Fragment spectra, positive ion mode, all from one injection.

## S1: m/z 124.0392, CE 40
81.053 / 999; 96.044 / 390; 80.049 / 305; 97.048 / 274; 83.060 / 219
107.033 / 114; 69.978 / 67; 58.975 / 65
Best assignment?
The ion is C6H6NO2+. The spectrum may be mixed. RT 4.0 min.

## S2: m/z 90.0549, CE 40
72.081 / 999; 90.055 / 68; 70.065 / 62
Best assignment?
The ion is C3H8NO2+. Much of the strong signal is not assigned to this ion. RT 3.7 min.

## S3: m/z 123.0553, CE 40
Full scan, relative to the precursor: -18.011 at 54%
123.055 / 999 = C6H7N2O+ (precursor); 80.050 / 95 = C5H6N+ (loss of HNCO); 96.044 / 33 = C5H6NO+ (loss of HCN); 81.070 / 12; 75.961 / 12
What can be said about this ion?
[M+H]+ of C6H6N2O; a weak lead is Nicotinamide, NC(=O)c1cccnc1 or something close to it. Likely class: Pyridines and derivatives. Estimated probability 0.62. RT 3.8 min.
Candidates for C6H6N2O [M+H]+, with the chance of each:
  Nicotinamide, NC(=O)c1cccnc1 (0.45)
  Isonicotinamide, NC(=O)c1ccncc1 (0.05)
  not listed (0.50)

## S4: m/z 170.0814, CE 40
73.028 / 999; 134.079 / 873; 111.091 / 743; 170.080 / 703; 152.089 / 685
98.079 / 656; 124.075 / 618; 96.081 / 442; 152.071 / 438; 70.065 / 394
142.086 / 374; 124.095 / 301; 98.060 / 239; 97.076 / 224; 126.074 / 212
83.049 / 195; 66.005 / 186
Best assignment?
Ion formula probably C8H12NO3+. RT 3.8 min.

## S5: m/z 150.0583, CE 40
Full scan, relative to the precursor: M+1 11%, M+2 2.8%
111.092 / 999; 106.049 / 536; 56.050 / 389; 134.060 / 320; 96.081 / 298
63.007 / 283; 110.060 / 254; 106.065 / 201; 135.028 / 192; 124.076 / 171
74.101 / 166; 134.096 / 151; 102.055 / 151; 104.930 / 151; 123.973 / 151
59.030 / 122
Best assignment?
The ion is C5H12NO2S+. Much of the strong signal is not assigned to this ion. RT 3.6 min.

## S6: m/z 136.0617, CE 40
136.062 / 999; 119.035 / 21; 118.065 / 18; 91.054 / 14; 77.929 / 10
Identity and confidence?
The ion is C5H6N5+. RT 3.8 min.

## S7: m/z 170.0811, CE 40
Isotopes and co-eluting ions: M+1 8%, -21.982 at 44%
152.071 / 999 = C8H10NO2+ (loss of H2O); 123.068 / 374 = C7H9NO+•; 111.092 / 272; 170.081 / 180 = C8H12NO3+ (precursor); 124.076 / 178 = C7H10NO+ (loss of CH2O2)
134.060 / 118 = C8H8NO+ (loss of 2 H2O); 96.081 / 65 = C6H10N+ (loss of C2H2O3); 70.065 / 54 = C4H8N+; 68.049 / 33; 73.028 / 30
126.074 / 28; 134.080 / 28; 98.079 / 24; 59.061 / 21; 110.060 / 21
Which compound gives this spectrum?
Tentatively pyridoxine, Cc1ncc(CO)c(CO)c1O (C8H11NO3, [M+H]+). Likely class: Pyridines and derivatives. Estimated probability 0.69. RT 4.0 min.
Candidates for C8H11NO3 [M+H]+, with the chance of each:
  pyridoxine, Cc1ncc(CO)c(CO)c1O (0.69)
  not listed (0.31)

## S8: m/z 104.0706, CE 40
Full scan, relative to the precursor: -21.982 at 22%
60.045 / 999 = C2H6NO+ (loss of C2H4O); 88.039 / 178 = C3H6NO2+ (loss of CH4); 88.075 / 42; 89.042 / 30; 88.080 / 23
70.065 / 22
Which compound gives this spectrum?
Likely formula C4H9NO2 ([M+H]+, ion C4H10NO2+). Estimated probability 0.77. RT 3.7 min.

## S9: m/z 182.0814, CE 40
136.076 / 999 = C8H10NO+ (loss of CH2O2); 150.055 / 812 = C8H8NO2+ (loss of CH4O); 123.044 / 400 = C7H7O2+ (loss of C2H5NO); 116.986 / 316; 117.990 / 308
119.049 / 302 = C8H7O+ (loss of CH5NO2); 165.055 / 295 = C9H9O3+ (loss of NH3); 98.975 / 266; 136.001 / 236; 114.066 / 212
122.071 / 182; 83.086 / 175 = C6H11+ (loss of C3HNO3); 182.080 / 162 = C9H12NO3+ (precursor); 69.034 / 159 = C4H5O+; 147.045 / 154 = C9H7O2+ (loss of H2O + NH3)
91.054 / 145 = C7H7+ (loss of C2H5NO3); 159.017 / 134; 99.979 / 128
What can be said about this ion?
Likely formula C9H11NO3 ([M+H]+, ion C9H12NO3+). Estimated probability 0.86. The spectrum may be mixed. RT 3.9 min.
Candidates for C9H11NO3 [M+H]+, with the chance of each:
  Tyrosine, NC(Cc1ccc(O)cc1)C(=O)O (0.39)
  o-Tyrosine, NC(Cc1ccccc1O)C(=O)O (0.05)
  not listed (0.56)

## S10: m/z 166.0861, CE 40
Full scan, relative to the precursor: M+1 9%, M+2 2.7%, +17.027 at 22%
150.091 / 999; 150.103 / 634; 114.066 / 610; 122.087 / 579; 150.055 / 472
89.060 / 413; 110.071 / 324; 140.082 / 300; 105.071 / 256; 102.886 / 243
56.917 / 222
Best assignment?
Likely formula C9H11NO2 ([M+H]+, ion C9H12NO2+). RT 3.7 min.

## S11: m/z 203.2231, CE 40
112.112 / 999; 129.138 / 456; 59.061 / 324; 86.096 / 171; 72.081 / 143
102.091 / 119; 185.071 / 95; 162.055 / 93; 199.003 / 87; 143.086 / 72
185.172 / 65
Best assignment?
The ion is C10H27N4+. RT 3.9 min.

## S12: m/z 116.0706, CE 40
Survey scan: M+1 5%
70.065 / 999 = C4H8N+ (loss of CH2O2); 116.071 / 302 = C5H10NO2+ (precursor); 98.060 / 21
What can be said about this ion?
[M+H]+ of C5H9NO2; a weak lead is Proline, O=C(O)C1CCCN1 or something close to it. Likely class: Carboxylic acids and derivatives. Estimated probability 0.55. RT 3.9 min.
Candidates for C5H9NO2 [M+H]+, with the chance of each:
  Proline, O=C(O)C1CCCN1 (0.46)
  not listed (0.54)

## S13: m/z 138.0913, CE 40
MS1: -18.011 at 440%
138.091 / 999 = C8H12NO+ (precursor); 111.055 / 137; 121.065 / 101 = C8H9O+ (loss of NH3); 110.096 / 71 = C7H12N+ (loss of CO); 82.065 / 66 = C5H8N+ (loss of C3H4O)
110.060 / 58 = C6H8NO+ (loss of C2H4); 110.972 / 51
What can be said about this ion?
Likely formula C8H11NO ([M+H]+, ion C8H12NO+). Estimated probability 0.83. RT 3.8 min.
Candidates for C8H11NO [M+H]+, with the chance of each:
  7-ethenyl-5-azaspiro[2.4]heptan-4-one, C=CC1CNC(=O)C12CC2 (0.20)
  Tyramine, NCCc1ccc(O)cc1 (0.09)
  5-buta-1,2-dienylpyrrolidin-2-one, CC=C=CC1CCC(=O)N1 (0.06)
  not listed (0.65)

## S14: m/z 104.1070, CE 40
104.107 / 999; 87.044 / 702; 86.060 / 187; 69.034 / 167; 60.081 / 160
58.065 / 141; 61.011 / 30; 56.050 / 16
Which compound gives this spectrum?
The ion is C5H14NO+. Possibly formed in the source. The spectrum may be mixed. RT 3.8 min.

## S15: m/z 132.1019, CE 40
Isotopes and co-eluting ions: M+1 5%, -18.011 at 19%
86.096 / 999 = C5H12N+ (loss of CH2O2); 69.070 / 51 = C5H9+ (loss of CH5NO2)
Which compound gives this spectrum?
Likely formula C6H13NO2 ([M+H]+, ion C6H14NO2+). Likely class: Carboxylic acids and derivatives. Estimated probability 0.84. RT 3.6 min.
Candidates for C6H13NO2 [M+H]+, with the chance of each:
  Norleucine, CCCCC(N)C(=O)O (0.30)
  Leucine, CC(C)CC(N)C(=O)O (0.09)
  not listed (0.61)

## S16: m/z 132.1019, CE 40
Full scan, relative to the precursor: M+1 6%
86.096 / 999 = C5H12N+ (loss of CH2O2); 69.070 / 34
Best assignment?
[M+H]+ of C6H13NO2; a weak lead is Isoleucine, CCC(C)C(N)C(=O)O or something close to it. Likely class: Carboxylic acids and derivatives. Estimated probability 0.53. RT 3.8 min.
Candidates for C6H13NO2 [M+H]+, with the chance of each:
  Isoleucine, CCC(C)C(N)C(=O)O (0.53)
  Leucine, CC(C)CC(N)C(=O)O (0.09)
  Norleucine, CCCCC(N)C(=O)O (0.03)
  not listed (0.35)

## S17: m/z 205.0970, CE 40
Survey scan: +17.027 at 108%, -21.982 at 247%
146.060 / 999 = C9H8NO+ (loss of C2H5NO); 74.060 / 430 = C3H8NO+; 188.071 / 373 = C11H10NO2+ (loss of NH3); 84.081 / 281 = C5H10N+; 205.097 / 262 = C11H13N2O2+ (precursor)
117.070 / 206 = C9H9+ (loss of C2H4N2O2); 144.081 / 182 = C10H10N+ (loss of CH3NO2); 164.040 / 146; 143.815 / 128; 59.060 / 112 = C2H7N2+
84.990 / 108
Which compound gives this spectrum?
[M+H]+ of C11H12N2O2; a weak lead is Tryptophan, NC(Cc1c[nH]c2ccccc12)C(=O)O or something close to it. Estimated probability 0.61. RT 3.9 min.
Candidates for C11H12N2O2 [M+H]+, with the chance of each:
  Tryptophan, NC(Cc1c[nH]c2ccccc12)C(=O)O (0.25)
  not listed (0.75)

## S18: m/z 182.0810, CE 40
136.076 / 999 = C8H10NO+ (loss of CH2O2); 123.044 / 362 = C7H7O2+ (loss of C2H5NO); 136.001 / 261; 164.070 / 253 = C9H10NO2+ (loss of H2O); 164.090 / 243
119.049 / 239 = C8H7O+ (loss of CH5NO2); 59.049 / 220 = C3H7O+; 126.055 / 194 = C6H8NO2+ (loss of C3H4O); 100.112 / 193; 117.990 / 174
91.054 / 140 = C7H7+ (loss of C2H5NO3); 154.086 / 127 = C8H12NO2+ (loss of CO); 164.107 / 114; 137.071 / 111; 98.975 / 106
103.075 / 95; 139.074 / 88 = C8H11O2+ (loss of HNCO); 123.091 / 85
Which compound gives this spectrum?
Likely formula C9H11NO3 ([M+H]+, ion C9H12NO3+). Estimated probability 0.77. The spectrum may be mixed. RT 3.6 min.

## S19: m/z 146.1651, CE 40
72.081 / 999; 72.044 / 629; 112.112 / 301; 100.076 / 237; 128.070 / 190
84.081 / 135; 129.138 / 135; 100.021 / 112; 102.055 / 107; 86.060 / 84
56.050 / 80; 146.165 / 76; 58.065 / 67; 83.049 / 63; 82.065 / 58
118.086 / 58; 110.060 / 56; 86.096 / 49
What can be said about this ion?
Likely formula C7H19N3 ([M+H]+, ion C7H20N3+). The spectrum may be mixed. RT 3.9 min.

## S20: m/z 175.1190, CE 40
70.065 / 999 = C4H8N+; 60.056 / 594; 116.070 / 565 = C5H10NO2+ from *CCCC(N)C(=O)O; 130.065 / 325; 158.060 / 286
175.119 / 266 = C6H15N4O2+ (precursor); 157.076 / 234; 158.094 / 176; 112.076 / 169; 84.081 / 159 = C5H10N+ (loss of CH5N3O2)
88.022 / 155; 74.060 / 153 = C3H8NO+; 132.044 / 139; 72.081 / 124 = C4H10N+; 99.050 / 121
91.054 / 118
Best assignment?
[M+H]+ of C6H14N4O2, probably Arginine, NC(N)=NCCCC(N)C(=O)O. Likely class: Carboxylic acids and derivatives. Estimated probability 0.77. RT 3.8 min.
Candidates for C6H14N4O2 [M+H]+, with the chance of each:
  Arginine, NC(N)=NCCCC(N)C(=O)O (0.77)
  not listed (0.23)

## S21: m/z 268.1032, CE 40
136.062 / 999 = C5H6N5+; 114.066 / 26
Which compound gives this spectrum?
The ion is C10H14N5O4+. A better scan would help confirm this. Estimated probability 0.90. RT 3.8 min.
Candidates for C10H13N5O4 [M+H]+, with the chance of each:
  2-(hydroxymethyl)-5-(2-imino-1H-purin-9-yl)oxolane-3,4-diol, N=c1nc2c(c[nH]1)ncn2C1OC(CO)C(O)C1O (0.11)
  Adenosine, Nc1ncnc2c1ncn2C1OC(CO)C(O)C1O (0.06)
  2-(6-aminopurin-9-yl)oxane-3,4,5-triol, Nc1ncnc2c1ncn2C1OCC(O)C(O)C1O (0.05)
  not listed (0.78)

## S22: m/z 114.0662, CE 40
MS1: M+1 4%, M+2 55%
114.066 / 999 = C4H8N3O+ (precursor); 86.071 / 152 = C3H8N3+ (loss of CO); 79.054 / 11
Which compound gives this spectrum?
Tentatively Creatinine, CN1CC(=O)NC1=N (C4H7N3O, [M+H]+). A better scan would help confirm this. Estimated probability 0.50. RT 4.0 min.
Candidates, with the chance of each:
  Creatinine, CN1CC(=O)NC1=N as [M+H]+ (0.50)
  Creatine, CN(CC(=O)O)C(=N)N as [M+H-H2O]+ (0.06)
  not listed (0.44)

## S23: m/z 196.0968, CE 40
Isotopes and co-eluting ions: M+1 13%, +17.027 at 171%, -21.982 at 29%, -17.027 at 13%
136.076 / 999 = C8H10NO+ (loss of C2H4O2); 137.060 / 548 = C8H9O2+ (loss of C2H5NO); 181.038 / 388; 178.051 / 250; 119.049 / 221 = C8H7O+ (loss of C2H7NO2)
134.080 / 138; 178.086 / 110 = C10H12NO2+ (loss of H2O); 138.091 / 102 = C8H12NO+ (loss of C2H2O2); 150.091 / 100 = C9H12NO+ (loss of CH2O2); 91.054 / 92 = C7H7+
180.036 / 82; 147.043 / 60 = C9H7O2+ (loss of CH7NO); 73.028 / 57 = C3H5O2+; 178.122 / 56; 152.090 / 55
196.097 / 52 = C10H14NO3+ (precursor); 184.935 / 47; 115.858 / 45
Best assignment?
[M+H]+ of C10H13NO3; a weak lead is Tyrosine methyl ester, COC(=O)C(N)Cc1ccc(O)cc1 or something close to it. The call may need more than this one scan. Estimated probability 0.52. RT 3.6 min.
Candidates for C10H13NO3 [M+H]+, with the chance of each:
  Tyrosine methyl ester, COC(=O)C(N)Cc1ccc(O)cc1 (0.41)
  not listed (0.59)

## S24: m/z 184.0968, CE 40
152.070 / 999 = C8H10NO2+ (loss of CH4O); 134.060 / 391 = C8H8NO+ (loss of CH6O2); 166.050 / 122; 148.040 / 71; 184.096 / 67 = C9H14NO3+ (precursor)
124.075 / 50 = C7H10NO+ (loss of C2H4O2); 166.142 / 39; 166.086 / 28; 140.127 / 20
Annotation?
Tentatively Ginkgotoxin, COCc1c(CO)cnc(C)c1O (C9H13NO3, [M+H]+). Likely class: Pyridines and derivatives. Estimated probability 0.52. The spectrum may be mixed. RT 3.8 min.
Candidates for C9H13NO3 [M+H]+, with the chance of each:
  Ginkgotoxin, COCc1c(CO)cnc(C)c1O (0.52)
  4-(methoxymethyl)-2,6-dimethylpyridine-3,5-diol, COCc1c(O)c(C)nc(C)c1O (0.05)
  5-methoxy-4-(methoxymethyl)-2-methylpyridin-3-ol, COCc1c(OC)cnc(C)c1O (0.03)
  not listed (0.40)

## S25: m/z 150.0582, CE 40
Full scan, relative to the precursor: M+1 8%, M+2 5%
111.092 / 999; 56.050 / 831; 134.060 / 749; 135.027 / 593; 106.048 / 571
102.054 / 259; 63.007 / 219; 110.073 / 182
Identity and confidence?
The ion is C5H12NO2S+. Much of the strong signal is not assigned to this ion. RT 4.0 min.

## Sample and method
Organism listed for the study: Homo sapiens
Instrument: Thermo Q Exactive Plus Orbitrap
Study design: Metabolomics of myeloid cells isolated from glioblastoma patients, comparing tumor-infiltrating cells with peripheral blood cells. The study examines the creatine pathway in tumor-associated myeloid cells.
Sample metadata: material: Brain; chromatography: HILIC; Water''s Xbridge amide (100 x 3mm, 3.5 um)
Title: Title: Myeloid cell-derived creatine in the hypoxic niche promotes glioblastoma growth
